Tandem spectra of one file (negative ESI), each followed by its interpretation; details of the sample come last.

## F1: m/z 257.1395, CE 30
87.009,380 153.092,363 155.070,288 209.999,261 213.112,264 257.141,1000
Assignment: The ion is C13H21O5-. A better scan would help confirm this. The spectrum may be mixed. tR 916 s.
Peaks: m/z 87.009 C3H3O3- | m/z 153.092 C9H13O2- | m/z 155.070 C8H11O3- | m/z 257.141 precursor

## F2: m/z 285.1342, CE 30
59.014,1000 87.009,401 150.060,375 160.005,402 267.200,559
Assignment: Ion formula probably C14H21O6-. The spectrum may be mixed. tR 915 s.
Peaks: m/z 59.014 C2H3O2- | m/z 87.009 C3H3O3-

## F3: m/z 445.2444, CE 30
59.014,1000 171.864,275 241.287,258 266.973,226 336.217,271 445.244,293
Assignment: Ion formula probably C22H37O9-. A better scan would help confirm this. The spectrum may be mixed. tR 916 s.

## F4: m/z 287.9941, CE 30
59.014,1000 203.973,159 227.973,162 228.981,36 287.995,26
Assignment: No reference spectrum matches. Candidate ion formulas, none certain: C8H8N3O5P2-, score 0.56. The first would be C8H9N3O5P2 as [M-H]-. If C8H8N3O5P2-: assigned ions: 227.973 C6H4N3O3P2-, 203.973 C4H4N3O3P2-, 59.014 C2H3O2-. Mass differences fit C2H4O2 to 227.973. tR 914 s.

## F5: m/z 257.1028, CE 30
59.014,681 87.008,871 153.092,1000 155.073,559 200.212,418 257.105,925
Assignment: Ion C12H17O6-, likely [M-H]- of C12H18O6; structure open. The spectrum may be mixed. tR 914 s.
Peaks: m/z 59.014 C2H3O2- | m/z 87.008 C3H3O3- | m/z 153.092 C9H13O2- | m/z 257.105 precursor

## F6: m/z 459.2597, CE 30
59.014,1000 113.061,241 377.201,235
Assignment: Ion formula probably C23H39O9-. A better scan would help confirm this. The spectrum may be mixed. tR 916 s.
Peaks: m/z 59.014 C2H3O2- | m/z 113.061 C6H9O2-

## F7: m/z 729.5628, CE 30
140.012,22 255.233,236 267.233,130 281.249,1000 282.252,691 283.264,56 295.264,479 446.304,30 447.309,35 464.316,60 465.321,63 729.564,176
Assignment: Likely the lipid PE O-36:2 (C41H80NO7P, [M-H]-). What was isolated is the M+1 isotope of that ion. tR 914 s.

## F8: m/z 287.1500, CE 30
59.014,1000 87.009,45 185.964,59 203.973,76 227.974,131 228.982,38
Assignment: Ion formula probably C14H23O6-. The spectrum may be mixed. tR 916 s.
Peaks: m/z 59.014 C2H3O2- | m/z 87.009 C3H3O3-

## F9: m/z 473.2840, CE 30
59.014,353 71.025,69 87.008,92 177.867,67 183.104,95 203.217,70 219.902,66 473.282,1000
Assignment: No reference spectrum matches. Candidate ion formulas, none certain: C27H41N2O3S-, score 0.09. The spectrum may be mixed. tR 916 s.

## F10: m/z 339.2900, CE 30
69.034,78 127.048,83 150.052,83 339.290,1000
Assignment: The ion is C21H39O3-. tR 914 s.

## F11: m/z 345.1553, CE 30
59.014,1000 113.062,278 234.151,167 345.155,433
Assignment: Ion formula probably C16H25O8-. The spectrum may be mixed. tR 915 s.
Peaks: m/z 59.014 C2H3O2- | m/z 113.062 C6H9O2- | m/z 345.155 precursor

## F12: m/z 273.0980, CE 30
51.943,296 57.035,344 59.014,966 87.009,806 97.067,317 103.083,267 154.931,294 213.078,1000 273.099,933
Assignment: The ion is C12H17O7-. The spectrum may be mixed. tR 916 s.
Peaks: m/z 57.035 C3H5O- | m/z 59.014 C2H3O2- | m/z 87.009 C3H3O3- | m/z 97.067 C6H9O- | m/z 273.099 precursor

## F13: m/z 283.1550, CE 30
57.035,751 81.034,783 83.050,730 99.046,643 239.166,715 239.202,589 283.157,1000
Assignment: The ion is C15H23O5-. A better scan would help confirm this. The spectrum may be mixed. tR 915 s.
Peaks: m/z 57.035 C3H5O- | m/z 81.034 C5H5O- | m/z 83.050 C5H7O- | m/z 99.046 C5H7O2- | m/z 239.166 C14H23O3- (CO2 lost) | m/z 283.157 precursor

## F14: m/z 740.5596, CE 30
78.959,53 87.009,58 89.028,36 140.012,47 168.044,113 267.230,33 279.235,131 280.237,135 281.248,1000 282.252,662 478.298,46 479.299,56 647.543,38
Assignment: Likely the lipid PC O-34:3 (C42H80NO7P, [M-H]-). tR 916 s.
Peaks: m/z 78.959 O3P- | m/z 87.009 C3H3O3- | m/z 140.012 C2H7NO4P- | m/z 168.044 C4H11NO4P- | m/z 281.248 C18H33O2-

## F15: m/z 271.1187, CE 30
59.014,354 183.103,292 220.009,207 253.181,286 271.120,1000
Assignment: The ion is C13H19O6-. A better scan would help confirm this. The spectrum may be mixed. tR 915 s.
Peaks: m/z 59.014 C2H3O2- | m/z 183.103 C10H15O3- (C3H4O3 lost) | m/z 271.120 precursor

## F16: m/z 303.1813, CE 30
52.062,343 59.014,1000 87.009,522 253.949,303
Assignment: Ion formula probably C15H27O6-. The spectrum may be mixed. tR 916 s.
Peaks: m/z 59.014 C2H3O2- | m/z 87.009 C3H3O3-

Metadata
MS platform: Thermo Orbitrap ID-X Tribrid
Method: negative mode lipidomics, C18
Run type: pooled QC
This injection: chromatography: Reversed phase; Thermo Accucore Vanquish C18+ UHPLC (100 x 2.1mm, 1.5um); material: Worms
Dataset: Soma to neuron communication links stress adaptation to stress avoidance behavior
